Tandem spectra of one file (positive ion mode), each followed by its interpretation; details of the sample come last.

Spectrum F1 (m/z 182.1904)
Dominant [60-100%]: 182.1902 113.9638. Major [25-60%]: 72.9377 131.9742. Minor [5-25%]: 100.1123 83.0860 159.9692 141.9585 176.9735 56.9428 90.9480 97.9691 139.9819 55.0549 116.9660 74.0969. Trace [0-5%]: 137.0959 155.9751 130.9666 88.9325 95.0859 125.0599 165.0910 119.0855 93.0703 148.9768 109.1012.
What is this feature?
Ion formula probably C12H24N+. Much of the strong signal is not assigned to this ion. Elutes at 4.0 min.

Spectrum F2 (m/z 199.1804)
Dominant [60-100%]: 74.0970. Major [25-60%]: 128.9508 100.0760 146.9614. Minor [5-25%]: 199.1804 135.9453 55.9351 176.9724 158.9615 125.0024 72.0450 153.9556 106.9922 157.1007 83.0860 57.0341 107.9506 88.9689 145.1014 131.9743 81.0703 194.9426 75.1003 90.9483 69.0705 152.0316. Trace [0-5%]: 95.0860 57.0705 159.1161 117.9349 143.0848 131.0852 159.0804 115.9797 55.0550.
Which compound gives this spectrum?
Likely formula C11H22N2O ([M+H]+, ion C11H23N2O+). Much of the strong signal is not assigned to this ion. Elutes at 4.1 min.

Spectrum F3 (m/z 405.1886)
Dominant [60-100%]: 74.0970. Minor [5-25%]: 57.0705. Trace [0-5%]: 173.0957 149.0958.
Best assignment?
Ion formula probably C20H30NaO7+. Much of the strong signal is not assigned to this ion. Elutes at 4.1 min.

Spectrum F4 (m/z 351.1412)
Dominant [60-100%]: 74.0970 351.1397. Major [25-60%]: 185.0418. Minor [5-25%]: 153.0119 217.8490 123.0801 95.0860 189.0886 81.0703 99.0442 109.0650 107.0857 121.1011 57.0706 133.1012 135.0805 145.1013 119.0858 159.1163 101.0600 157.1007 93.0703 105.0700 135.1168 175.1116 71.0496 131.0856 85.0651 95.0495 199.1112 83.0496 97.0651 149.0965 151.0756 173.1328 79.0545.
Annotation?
Neutral losses: C6H10O5 to 189.0886. By mass alone: 173.1328 C13H17+, 149.0965 C10H13O+, 145.1013 C11H13+, 135.1168 C10H15+, 135.0805 C9H11O+, 133.1012 C10H13+, 131.0856 C10H11+, 121.1011 C9H13+, 119.0858 C9H11+, 109.0650 C7H9O+, 107.0857 C8H11+, 105.0700 C8H9+, 101.0600 C5H9O2+, 99.0442 C5H7O2+, 97.0651 C6H9O+, 95.0860 C7H11+, 95.0495 C6H7O+, 93.0703 C7H9+, 85.0651 C5H9O+, 83.0496 C5H7O+, 81.0703 C6H9+, 79.0545 C6H7+, 74.0970 C4H12N+, 71.0496 C4H7O+. Elutes at 4.1 min.

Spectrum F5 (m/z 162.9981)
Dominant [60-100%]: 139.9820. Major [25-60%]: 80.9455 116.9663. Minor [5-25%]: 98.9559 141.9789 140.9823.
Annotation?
Reads as inorganic or metal-containing ion. Elutes at 4.1 min.

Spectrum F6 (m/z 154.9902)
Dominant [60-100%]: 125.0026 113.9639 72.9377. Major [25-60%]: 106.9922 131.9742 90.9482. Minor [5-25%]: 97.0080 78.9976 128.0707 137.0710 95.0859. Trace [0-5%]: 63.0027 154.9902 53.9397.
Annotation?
Probably not a sample metabolite as such: iron adduct ion, FeC4H7N2O+. Elutes at 4.1 min.

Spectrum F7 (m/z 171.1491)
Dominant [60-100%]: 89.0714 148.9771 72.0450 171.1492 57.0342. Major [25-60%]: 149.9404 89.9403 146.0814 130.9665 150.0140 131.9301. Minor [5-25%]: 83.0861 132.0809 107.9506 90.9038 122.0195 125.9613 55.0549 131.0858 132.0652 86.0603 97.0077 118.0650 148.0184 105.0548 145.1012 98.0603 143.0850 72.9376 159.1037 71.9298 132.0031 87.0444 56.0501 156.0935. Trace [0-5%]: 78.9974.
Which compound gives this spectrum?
Likely formula C9H18N2O ([M+H]+, ion C9H19N2O+). Much of the strong signal is not assigned to this ion. Elutes at 4.1 min.

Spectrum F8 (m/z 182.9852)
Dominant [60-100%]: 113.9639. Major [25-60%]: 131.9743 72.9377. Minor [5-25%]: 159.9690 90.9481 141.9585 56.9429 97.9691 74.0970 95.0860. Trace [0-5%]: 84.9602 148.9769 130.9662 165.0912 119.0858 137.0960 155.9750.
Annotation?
Reads as inorganic or metal-containing ion. Elutes at 4.1 min.

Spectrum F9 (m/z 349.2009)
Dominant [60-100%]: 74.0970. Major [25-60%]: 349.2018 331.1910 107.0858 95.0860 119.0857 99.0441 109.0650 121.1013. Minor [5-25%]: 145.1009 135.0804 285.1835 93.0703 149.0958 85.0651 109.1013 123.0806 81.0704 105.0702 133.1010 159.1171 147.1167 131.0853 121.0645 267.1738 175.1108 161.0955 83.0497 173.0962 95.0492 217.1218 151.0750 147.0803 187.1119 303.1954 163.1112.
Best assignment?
Likely formula C20H28O5 ([M+H]+, ion C20H29O5+). Elutes at 4.1 min.
Peak formulas, by exact mass: 81.0704 = C6H9+; 83.0497 = C5H7O+; 85.0651 = C5H9O+; 93.0703 = C7H9+; 95.0492 = C6H7O+; 95.0860 = C7H11+; 99.0441 = C5H7O2+; 105.0702 = C8H9+; 107.0858 = C8H11+; 109.0650 = C7H9O+; 109.1013 = C8H13+; 119.0857 = C9H11+; 121.0645 = C8H9O+; 121.1013 = C9H13+; 123.0806 = C8H11O+; 131.0853 = C10H11+; 133.1010 = C10H13+; 135.0804 = C9H11O+; 145.1009 = C11H13+; 147.0803 = C10H11O+; 147.1167 = C11H15+; 149.0958 = C10H13O+; 151.0750 = C9H11O2+ (loss of C11H18O3); 159.1171 = C12H15+ (loss of C8H14O5); 163.1112 = C11H15O+ (loss of C9H14O4); 173.0962 = C12H13O+ (loss of C8H16O4); 187.1119 = C13H15O+ (loss of C7H14O4); 303.1954 = C19H27O3+ (loss of CH2O2); 331.1910 = C20H27O4+ (loss of H2O); 349.2018 = precursor

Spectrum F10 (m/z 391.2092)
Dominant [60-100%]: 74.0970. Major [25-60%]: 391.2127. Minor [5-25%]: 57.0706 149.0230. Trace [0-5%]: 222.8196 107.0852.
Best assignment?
Likely formula C20H32O6 ([M+Na]+, ion C20H32NaO6+). Much of the strong signal is not assigned to this ion. Elutes at 4.1 min.

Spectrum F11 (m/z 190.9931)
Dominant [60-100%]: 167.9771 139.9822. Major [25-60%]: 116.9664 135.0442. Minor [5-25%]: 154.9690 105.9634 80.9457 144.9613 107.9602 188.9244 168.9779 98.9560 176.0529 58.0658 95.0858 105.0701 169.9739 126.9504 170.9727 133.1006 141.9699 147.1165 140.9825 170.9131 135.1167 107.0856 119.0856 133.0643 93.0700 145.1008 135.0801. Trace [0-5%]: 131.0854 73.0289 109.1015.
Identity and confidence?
Reads as inorganic or metal-containing ion. Elutes at 4.1 min.

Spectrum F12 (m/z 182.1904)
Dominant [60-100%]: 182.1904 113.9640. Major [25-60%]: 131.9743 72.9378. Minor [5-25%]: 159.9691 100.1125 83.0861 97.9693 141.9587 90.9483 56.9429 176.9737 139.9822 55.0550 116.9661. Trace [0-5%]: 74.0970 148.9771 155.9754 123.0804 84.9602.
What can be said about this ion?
Ion formula probably C12H24N+. Much of the strong signal is not assigned to this ion. Elutes at 4.1 min.

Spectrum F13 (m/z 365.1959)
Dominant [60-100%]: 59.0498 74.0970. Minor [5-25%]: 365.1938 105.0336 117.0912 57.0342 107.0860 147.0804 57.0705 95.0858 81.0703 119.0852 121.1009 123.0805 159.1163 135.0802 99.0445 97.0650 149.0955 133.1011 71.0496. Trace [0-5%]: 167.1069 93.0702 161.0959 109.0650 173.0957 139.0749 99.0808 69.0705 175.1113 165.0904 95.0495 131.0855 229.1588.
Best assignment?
Likely formula C20H28O6 ([M+H]+, ion C20H29O6+). Elutes at 4.1 min.
Peak formulas, by exact mass: 57.0342 = C3H5O+; 57.0705 = C4H9+; 59.0498 = C3H7O+; 69.0705 = C5H9+; 71.0496 = C4H7O+; 81.0703 = C6H9+; 93.0702 = C7H9+; 95.0495 = C6H7O+; 95.0858 = C7H11+; 97.0650 = C6H9O+; 99.0445 = C5H7O2+; 99.0808 = C6H11O+; 105.0336 = C7H5O+; 107.0860 = C8H11+; 109.0650 = C7H9O+; 117.0912 = C6H13O2+; 119.0852 = C9H11+; 121.1009 = C9H13+; 123.0805 = C8H11O+; 131.0855 = C10H11+; 133.1011 = C10H13+; 135.0802 = C9H11O+; 139.0749 = C8H11O2+; 147.0804 = C10H11O+; 149.0955 = C10H13O+; 159.1163 = C12H15+; 161.0959 = C11H13O+; 167.1069 = C10H15O2+ (loss of C10H14O4); 173.0957 = C12H13O+ (loss of C8H16O5); 175.1113 = C12H15O+ (loss of C8H14O5); 229.1588 = C16H21O+ (loss of C4H8O5); 365.1938 = precursor

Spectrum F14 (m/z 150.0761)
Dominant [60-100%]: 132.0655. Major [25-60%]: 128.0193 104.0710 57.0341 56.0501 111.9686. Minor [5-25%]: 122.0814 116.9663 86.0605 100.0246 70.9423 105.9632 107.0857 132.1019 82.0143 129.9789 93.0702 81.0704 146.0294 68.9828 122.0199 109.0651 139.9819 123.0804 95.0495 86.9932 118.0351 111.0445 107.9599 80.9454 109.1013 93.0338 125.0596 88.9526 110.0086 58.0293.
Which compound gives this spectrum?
Likely formula C5H11NO4 ([M+H]+, ion C5H12NO4+). Much of the strong signal is not assigned to this ion. Elutes at 4.2 min.

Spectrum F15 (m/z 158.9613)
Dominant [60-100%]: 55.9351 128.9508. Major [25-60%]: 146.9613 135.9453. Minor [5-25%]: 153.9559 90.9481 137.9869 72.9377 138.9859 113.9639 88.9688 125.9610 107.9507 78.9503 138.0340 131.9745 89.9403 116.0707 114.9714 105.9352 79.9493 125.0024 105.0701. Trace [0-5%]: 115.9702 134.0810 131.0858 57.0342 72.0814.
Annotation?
Reads as inorganic or metal-containing ion. Elutes at 4.2 min.

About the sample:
Source given for the study: environmental samples
MS platform: Q Exactive HF
Preparation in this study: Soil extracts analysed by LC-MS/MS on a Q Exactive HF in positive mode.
Sample: method: positive mode LC-MS/MS, Q Exactive HF; material: forest soil; setting: forest
Title: Tuebingen Forest Soil Meta-Metabolome
MassIVE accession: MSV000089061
